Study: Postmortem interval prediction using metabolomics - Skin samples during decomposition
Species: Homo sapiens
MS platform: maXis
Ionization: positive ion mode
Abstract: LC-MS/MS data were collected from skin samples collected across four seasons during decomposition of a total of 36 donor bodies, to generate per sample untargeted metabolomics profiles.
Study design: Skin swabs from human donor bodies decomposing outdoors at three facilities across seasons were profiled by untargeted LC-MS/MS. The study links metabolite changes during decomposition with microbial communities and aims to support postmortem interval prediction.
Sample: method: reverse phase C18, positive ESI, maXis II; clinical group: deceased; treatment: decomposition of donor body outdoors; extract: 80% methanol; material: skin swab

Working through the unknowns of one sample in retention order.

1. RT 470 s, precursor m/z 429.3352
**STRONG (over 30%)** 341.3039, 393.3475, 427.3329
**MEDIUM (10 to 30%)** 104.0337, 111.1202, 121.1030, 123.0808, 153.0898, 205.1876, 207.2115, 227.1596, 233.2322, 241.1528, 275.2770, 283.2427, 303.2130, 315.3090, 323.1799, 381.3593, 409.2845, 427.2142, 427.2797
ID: Fragments with one fitting formula: 121.1030 C9H13+, 104.0337 C3H6NO3+.

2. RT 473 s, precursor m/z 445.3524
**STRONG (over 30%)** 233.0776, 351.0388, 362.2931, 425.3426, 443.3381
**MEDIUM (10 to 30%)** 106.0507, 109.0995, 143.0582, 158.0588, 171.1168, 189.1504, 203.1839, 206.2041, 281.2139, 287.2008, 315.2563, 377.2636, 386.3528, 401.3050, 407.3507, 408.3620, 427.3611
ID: Unknown.

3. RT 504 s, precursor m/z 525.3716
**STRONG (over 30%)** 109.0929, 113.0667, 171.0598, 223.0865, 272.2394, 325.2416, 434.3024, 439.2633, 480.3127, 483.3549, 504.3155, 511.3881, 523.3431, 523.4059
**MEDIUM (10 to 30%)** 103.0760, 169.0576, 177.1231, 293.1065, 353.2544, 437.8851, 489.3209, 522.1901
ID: Composition C28H54NaO7+; not identified further. Another ion of the same compound would help confirm this.
